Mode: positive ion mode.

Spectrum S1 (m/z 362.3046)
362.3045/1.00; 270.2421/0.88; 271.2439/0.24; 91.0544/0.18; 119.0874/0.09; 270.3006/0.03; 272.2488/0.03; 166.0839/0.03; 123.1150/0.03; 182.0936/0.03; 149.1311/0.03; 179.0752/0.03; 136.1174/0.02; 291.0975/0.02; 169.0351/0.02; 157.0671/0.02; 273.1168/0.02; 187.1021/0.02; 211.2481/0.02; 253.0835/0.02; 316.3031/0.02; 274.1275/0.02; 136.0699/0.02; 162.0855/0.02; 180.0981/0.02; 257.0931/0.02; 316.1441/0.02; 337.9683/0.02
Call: Composition C23H40NO2+; not identified further. A better scan would help confirm this. Retention time: 429 s.
Peaks:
m/z 91.0544 C7H7+
m/z 270.2421 C16H32NO2+ (C7H8 lost)
m/z 362.3045 precursor

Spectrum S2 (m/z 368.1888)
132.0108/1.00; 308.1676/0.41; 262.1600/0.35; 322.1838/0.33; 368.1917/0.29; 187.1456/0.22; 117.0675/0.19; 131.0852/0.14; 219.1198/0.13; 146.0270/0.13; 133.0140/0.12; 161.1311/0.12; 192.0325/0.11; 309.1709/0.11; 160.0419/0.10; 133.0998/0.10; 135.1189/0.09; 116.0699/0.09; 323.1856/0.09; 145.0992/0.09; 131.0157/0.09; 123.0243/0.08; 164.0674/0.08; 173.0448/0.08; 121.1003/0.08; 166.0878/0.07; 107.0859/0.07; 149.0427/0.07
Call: C19H30NO4S+; most likely C19H29NO4S as [M+H]+. No structure assigned. Retention time: 400 s.
Peaks:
m/z 107.0859 C8H11+
m/z 116.0699 C5H10NO2+
m/z 121.1003 C9H13+
m/z 131.0157 C5H7O2S+
m/z 131.0852 C10H11+
m/z 132.0108 C4H6NO2S+
m/z 146.0270 C5H8NO2S+
m/z 160.0419 C6H10NO2S+
m/z 161.1311 C12H17+
m/z 192.0325 C6H10NO4S+ (C13H20 lost)
m/z 219.1198 C14H19S+ (C5H11NO4 lost)
m/z 308.1676 C17H26NO2S+ (C2H4O2 lost)
m/z 322.1838 C18H28NO2S+ (CH2O2 lost)
m/z 368.1917 precursor

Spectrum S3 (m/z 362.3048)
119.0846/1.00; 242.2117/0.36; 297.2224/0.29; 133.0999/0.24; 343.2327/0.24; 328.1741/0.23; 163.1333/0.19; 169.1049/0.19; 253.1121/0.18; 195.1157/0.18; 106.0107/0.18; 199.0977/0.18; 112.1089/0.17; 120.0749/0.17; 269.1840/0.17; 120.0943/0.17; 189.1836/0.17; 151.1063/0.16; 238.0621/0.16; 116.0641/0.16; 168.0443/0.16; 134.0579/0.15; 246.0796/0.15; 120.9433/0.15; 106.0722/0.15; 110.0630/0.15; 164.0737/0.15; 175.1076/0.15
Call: Tentative formulas, best first: C23H40NO2+ 0.19. Small ions: 119.0846 C9H11+. Retention time: 427 s.

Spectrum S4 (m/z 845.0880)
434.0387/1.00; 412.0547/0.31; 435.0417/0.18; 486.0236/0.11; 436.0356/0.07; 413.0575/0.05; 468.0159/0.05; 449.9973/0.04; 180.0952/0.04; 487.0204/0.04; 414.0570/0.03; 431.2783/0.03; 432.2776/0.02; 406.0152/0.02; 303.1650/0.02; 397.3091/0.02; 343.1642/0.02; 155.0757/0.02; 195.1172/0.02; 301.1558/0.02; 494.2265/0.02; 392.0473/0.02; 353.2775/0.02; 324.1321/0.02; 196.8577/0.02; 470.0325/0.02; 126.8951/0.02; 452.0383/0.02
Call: Ion formula probably C34H24F6N6NaO8S2+. Retention time: 422 s.

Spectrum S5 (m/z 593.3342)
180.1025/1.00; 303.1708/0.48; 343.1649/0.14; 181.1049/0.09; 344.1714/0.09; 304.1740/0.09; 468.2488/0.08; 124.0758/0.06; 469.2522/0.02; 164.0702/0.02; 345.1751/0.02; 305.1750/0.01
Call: Composition C33H45N4O6+; not identified further. Retention time: 437 s.

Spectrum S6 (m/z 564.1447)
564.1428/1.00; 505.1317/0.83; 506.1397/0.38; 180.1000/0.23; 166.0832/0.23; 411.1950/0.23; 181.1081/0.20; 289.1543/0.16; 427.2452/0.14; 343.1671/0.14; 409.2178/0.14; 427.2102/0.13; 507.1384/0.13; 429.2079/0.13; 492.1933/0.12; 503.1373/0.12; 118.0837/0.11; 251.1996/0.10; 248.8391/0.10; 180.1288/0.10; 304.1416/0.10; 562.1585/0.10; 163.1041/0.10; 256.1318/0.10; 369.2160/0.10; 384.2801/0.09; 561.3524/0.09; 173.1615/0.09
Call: Unassigned. Retention time: 406 s.

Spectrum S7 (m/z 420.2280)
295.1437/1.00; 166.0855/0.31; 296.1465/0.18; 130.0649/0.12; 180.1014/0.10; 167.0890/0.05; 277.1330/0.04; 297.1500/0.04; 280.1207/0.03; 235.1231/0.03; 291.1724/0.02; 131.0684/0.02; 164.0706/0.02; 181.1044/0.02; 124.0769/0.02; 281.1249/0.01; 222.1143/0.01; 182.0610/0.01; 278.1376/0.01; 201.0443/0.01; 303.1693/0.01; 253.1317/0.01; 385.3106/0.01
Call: Ion formula probably C25H30N3O3+. Retention time: 414 s.
Peaks:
m/z 130.0649 C9H8N+
m/z 166.0855 C9H12NO2+
m/z 295.1437 C18H19N2O2+ (C7H11NO lost)

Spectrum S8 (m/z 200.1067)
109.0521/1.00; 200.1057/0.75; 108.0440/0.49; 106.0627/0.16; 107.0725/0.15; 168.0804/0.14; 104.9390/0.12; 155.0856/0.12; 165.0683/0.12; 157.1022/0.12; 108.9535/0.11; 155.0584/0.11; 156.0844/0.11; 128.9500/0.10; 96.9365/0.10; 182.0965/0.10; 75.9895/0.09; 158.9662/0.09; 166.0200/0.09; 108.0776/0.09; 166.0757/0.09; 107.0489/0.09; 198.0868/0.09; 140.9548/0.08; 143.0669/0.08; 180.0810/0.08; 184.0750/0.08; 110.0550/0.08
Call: C13H14NO+; most likely C13H13NO as [M+H]+. No structure assigned. Retention time: 413 s.
Structure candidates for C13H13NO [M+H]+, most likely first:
p-(p-Toluidino)phenol, Cc1ccc(Nc2ccc(O)cc2)cc1, p=20%
something else, p=80%
Peaks:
m/z 107.0489 C7H7O+ (C6H7N lost)
m/z 107.0725 C7H9N+•
m/z 108.0440 C6H6NO+ (C7H8 lost)
m/z 109.0521 C6H7NO+•
m/z 155.0856 C12H11+ (CH3NO lost)
m/z 168.0804 C12H10N+ (CH4O lost)
m/z 182.0965 C13H12N+ (H2O lost)
m/z 184.0750 C12H10NO+ (CH4 lost)
m/z 200.1057 precursor

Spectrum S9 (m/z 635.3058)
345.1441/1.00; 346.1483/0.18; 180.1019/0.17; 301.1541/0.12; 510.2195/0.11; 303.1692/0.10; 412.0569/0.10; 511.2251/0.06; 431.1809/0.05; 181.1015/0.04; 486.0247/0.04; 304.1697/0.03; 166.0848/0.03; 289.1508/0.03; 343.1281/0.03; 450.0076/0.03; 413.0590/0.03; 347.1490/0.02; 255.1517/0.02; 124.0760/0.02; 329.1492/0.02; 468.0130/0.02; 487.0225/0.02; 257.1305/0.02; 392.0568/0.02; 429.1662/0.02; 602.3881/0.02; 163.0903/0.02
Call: C34H43N4O8+; most likely C34H42N4O8 as [M+H]+. No structure assigned. Class: Tetrapyrroles and derivatives. Retention time: 420 s.
Peaks:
m/z 181.1015 C14H13+
m/z 301.1541 C17H21N2O3+
m/z 303.1692 C17H23N2O3+
m/z 345.1441 C18H21N2O5+
m/z 431.1809 C22H27N2O7+

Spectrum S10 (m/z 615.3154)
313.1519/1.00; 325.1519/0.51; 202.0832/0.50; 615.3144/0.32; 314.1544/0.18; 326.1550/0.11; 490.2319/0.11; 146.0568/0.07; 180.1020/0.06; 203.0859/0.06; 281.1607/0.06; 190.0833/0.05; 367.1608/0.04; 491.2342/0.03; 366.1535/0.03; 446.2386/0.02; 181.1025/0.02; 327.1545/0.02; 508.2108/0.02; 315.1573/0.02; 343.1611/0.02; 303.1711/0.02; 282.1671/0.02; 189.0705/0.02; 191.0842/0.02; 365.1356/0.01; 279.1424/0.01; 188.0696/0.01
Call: [M+Na]+ of C33H44N4O6, probably Urobilinogen, CCC1=C(C)C(Cc2[nH]c(Cc3[nH]c(CC4NC(=O)C(C)=C4CC)c(C)c3CCC(=O)O)c(CCC(=O)O)c2C)NC1=O. Class: Tetrapyrroles and derivatives. Retention time: 437 s.
Structure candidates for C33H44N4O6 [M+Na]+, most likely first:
Urobilinogen, CCC1=C(C)C(Cc2[nH]c(Cc3[nH]c(CC4NC(=O)C(C)=C4CC)c(C)c3CCC(=O)O)c(CCC(=O)O)c2C)NC1=O, p=72%
CCC1=C(C)C(Cc2[nH]c(Cc3[nH]c(CC4NC(=O)C(CC)=C4C)c(C)c3CCC(=O)O)c(CCC(=O)O)c2C)NC1=O, p=8%
something else, p=20%
Peaks:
m/z 146.0568 C7H9NNaO+
m/z 190.0833 C9H13NNaO2+
m/z 202.0832 C10H13NNaO2+
m/z 313.1519 C16H22N2NaO3+
m/z 325.1519 C17H22N2NaO3+
m/z 615.3144 precursor

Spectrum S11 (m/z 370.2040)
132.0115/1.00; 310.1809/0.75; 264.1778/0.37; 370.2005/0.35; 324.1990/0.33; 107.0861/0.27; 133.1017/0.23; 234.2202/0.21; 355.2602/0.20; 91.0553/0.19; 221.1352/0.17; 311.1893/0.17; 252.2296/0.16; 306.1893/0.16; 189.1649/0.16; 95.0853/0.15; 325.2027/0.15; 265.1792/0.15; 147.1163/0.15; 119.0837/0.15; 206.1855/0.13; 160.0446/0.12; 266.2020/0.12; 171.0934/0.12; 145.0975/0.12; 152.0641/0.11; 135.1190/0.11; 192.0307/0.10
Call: Ion formula probably C19H32NO4S+. Retention time: 423 s.
Peaks:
m/z 95.0853 C7H11+
m/z 107.0861 C8H11+
m/z 132.0115 C4H6NO2S+
m/z 133.1017 C10H13+
m/z 147.1163 C11H15+
m/z 152.0641 C9H12S+•
m/z 221.1352 C14H21S+ (C5H11NO4 lost)
m/z 234.2202 C16H28N+ (C3H4O4S lost)
m/z 264.1778 C16H26NS+ (C3H6O4 lost)
m/z 311.1893 C17H29NO2S+•
m/z 324.1990 C18H30NO2S+ (CH2O2 lost)
m/z 370.2005 precursor

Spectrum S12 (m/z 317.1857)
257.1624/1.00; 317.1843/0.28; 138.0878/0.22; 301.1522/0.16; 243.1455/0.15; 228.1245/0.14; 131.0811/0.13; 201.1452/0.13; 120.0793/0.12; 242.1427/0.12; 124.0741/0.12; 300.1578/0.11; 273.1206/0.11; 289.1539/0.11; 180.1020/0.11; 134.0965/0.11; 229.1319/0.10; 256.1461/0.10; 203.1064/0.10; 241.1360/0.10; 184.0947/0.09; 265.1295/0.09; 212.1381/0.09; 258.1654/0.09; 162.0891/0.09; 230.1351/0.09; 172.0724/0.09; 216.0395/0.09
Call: Ion formula probably C18H25N2O3+. Retention time: 404 s.

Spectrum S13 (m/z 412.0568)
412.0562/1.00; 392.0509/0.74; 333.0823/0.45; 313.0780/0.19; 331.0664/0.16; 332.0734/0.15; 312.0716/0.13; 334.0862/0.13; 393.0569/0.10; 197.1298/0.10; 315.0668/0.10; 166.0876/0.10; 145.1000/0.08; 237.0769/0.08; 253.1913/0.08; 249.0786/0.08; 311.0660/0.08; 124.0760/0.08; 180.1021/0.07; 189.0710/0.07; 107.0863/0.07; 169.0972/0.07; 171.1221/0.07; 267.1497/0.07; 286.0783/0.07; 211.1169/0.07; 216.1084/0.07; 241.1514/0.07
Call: Tentatively Carboxylic acid celecoxib, NS(=O)(=O)c1ccc(-n2nc(C(F)(F)F)cc2-c2ccc(C(=O)O)cc2)cc1 (C17H12F3N3O4S, [M+H]+). Retention time: 403 s.
Structure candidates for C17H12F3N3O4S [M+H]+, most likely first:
Carboxylic acid celecoxib, NS(=O)(=O)c1ccc(-n2nc(C(F)(F)F)cc2-c2ccc(C(=O)O)cc2)cc1, p=69%
NS(=O)(=O)c1ccc(-n2nc(C(F)(F)F)cc2-c2ccc3c(c2)OCO3)cc1, p=7%
something else, p=24%
Peaks:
m/z 145.1000 C11H13+
m/z 237.0769 C15H11NO2+•
m/z 311.0660 C14H13F2N2O2S+ (C3FNO2 lost)
m/z 312.0716 C14H11F3N2O3+•
m/z 315.0668 C15H13N3O3S+•
m/z 332.0734 C17H12F2NO4+ (HFN2S lost)
m/z 333.0823 C17H12F3N2O2+ (HNO2S lost)
m/z 392.0509 C17H12F2N3O4S+ (HF lost)
m/z 412.0562 precursor

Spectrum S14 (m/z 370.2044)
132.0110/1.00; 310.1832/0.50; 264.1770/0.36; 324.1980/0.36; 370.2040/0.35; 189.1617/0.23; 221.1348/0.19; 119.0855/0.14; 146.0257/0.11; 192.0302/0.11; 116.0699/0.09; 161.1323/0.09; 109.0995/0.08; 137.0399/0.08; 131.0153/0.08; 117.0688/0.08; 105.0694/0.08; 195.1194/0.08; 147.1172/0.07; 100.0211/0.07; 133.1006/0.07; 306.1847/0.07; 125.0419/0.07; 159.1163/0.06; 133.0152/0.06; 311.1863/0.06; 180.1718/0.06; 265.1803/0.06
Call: C19H32NO4S+; most likely C19H31NO4S as [M+H]+. No structure assigned. Class: Carboxylic acids and derivatives. Retention time: 429 s.
Peaks:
m/z 100.0211 C4H6NS+
m/z 105.0694 C8H9+
m/z 116.0699 C5H10NO2+
m/z 117.0688 C9H9+
m/z 119.0855 C9H11+
m/z 125.0419 C7H9S+
m/z 131.0153 C5H7O2S+
m/z 132.0110 C4H6NO2S+
m/z 133.1006 C10H13+
m/z 146.0257 C5H8NO2S+
m/z 147.1172 C11H15+
m/z 159.1163 C12H15+
m/z 161.1323 C12H17+
m/z 195.1194 C12H19S+ (C7H13NO4 lost)
m/z 221.1348 C14H21S+ (C5H11NO4 lost)
m/z 264.1770 C16H26NS+ (C3H6O4 lost)
m/z 310.1832 C17H28NO2S+ (C2H4O2 lost)
m/z 324.1980 C18H30NO2S+ (CH2O2 lost)
m/z 370.2040 precursor

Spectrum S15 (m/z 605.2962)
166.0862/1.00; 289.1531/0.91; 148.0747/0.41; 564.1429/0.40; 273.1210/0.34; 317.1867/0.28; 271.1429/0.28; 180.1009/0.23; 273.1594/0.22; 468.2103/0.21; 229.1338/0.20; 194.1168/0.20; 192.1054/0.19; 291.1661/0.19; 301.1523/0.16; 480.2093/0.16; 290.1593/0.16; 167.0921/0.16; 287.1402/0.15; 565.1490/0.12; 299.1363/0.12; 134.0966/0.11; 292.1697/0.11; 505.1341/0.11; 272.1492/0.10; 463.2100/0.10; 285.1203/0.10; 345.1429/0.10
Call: Composition C33H41N4O7+; not identified further. Class: Tetrapyrroles and derivatives. A better scan would help confirm this. Retention time: 410 s.
Peaks:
m/z 134.0966 C9H12N+
m/z 148.0747 C9H10NO+
m/z 166.0862 C9H12NO2+
m/z 194.1168 C11H16NO2+
m/z 229.1338 C14H17N2O+
m/z 271.1429 C16H19N2O2+
m/z 273.1210 C12H19NO6+•
m/z 273.1594 C16H21N2O2+
m/z 285.1203 C13H19NO6+•
m/z 287.1402 C19H17N3+•
m/z 289.1531 C16H21N2O3+
m/z 291.1661 C11H23N4O5+
m/z 292.1697 C20H22NO+
m/z 299.1363 C14H21NO6+•
m/z 301.1523 C14H23NO6+•
m/z 317.1867 C21H23N3+•
m/z 345.1429 C18H21N2O5+
m/z 463.2100 C28H31O6+ (C5H10N4O lost)
m/z 468.2103 C25H30N3O6+ (C8H11NO lost)

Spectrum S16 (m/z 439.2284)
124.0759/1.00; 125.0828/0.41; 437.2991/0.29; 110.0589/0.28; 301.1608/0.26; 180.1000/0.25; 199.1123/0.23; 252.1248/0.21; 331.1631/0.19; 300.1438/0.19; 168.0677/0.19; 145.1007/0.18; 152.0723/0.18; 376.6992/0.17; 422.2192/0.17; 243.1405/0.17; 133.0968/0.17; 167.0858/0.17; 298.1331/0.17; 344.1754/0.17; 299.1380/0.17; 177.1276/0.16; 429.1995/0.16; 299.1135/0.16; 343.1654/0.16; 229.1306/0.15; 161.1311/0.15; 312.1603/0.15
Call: Small ions: 167.0858 C13H11+, 145.1007 C11H13+, 133.0968 C5H13N2O2+, 124.0759 C7H10NO+. Retention time: 401 s.

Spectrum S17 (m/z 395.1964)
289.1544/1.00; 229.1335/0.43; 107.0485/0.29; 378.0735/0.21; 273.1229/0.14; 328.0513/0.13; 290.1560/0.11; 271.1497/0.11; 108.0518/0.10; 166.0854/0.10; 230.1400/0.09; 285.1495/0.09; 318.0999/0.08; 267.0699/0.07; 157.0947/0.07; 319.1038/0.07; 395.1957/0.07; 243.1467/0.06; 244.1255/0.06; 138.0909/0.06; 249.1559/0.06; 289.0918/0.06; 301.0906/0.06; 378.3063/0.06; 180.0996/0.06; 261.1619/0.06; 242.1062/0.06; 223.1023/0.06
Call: C23H27N2O4+; most likely C23H26N2O4 as [M+H]+. No structure assigned. Retention time: 405 s.
Peaks:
m/z 107.0485 C7H7O+
m/z 138.0909 C8H12NO+
m/z 166.0854 C9H12NO2+
m/z 229.1335 C14H17N2O+ (C9H10O3 lost)
m/z 273.1229 C15H17N2O3+ (C8H10O lost)
m/z 289.1544 C16H21N2O3+ (C7H6O lost)
m/z 395.1957 precursor

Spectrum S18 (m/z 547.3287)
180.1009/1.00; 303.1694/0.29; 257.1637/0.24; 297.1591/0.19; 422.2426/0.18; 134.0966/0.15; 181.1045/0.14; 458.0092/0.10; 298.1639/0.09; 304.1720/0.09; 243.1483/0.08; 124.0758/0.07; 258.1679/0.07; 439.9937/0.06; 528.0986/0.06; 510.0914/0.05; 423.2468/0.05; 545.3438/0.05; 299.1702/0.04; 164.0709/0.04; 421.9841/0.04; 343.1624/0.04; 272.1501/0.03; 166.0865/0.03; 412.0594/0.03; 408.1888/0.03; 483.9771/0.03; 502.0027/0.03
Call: Ion formula probably C32H43N4O4+. Retention time: 431 s.
Peaks:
m/z 124.0758 C7H10NO+
m/z 134.0966 C9H12N+
m/z 243.1483 C15H19N2O+
m/z 257.1637 C16H21N2O+
m/z 297.1591 C18H21N2O2+
m/z 303.1694 C17H23N2O3+
m/z 422.2426 C25H32N3O3+ (C7H11NO lost)

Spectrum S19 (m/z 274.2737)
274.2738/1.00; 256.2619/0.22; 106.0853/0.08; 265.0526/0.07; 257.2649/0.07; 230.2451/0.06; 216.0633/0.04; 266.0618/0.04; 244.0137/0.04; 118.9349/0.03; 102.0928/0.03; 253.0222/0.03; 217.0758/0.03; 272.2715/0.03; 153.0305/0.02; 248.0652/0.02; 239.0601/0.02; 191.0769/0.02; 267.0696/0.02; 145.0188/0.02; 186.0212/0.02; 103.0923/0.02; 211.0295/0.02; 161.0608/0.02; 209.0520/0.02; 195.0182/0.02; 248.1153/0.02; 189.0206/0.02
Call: Composition C16H36NO2+; not identified further. Retention time: 424 s.

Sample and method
Listed for the study as a whole: Homo sapiens, Rattus norvegicus
MS platform: maXis
Preparation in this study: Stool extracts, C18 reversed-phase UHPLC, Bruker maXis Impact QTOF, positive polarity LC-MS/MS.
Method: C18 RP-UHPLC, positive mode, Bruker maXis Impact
Material: stool
Title: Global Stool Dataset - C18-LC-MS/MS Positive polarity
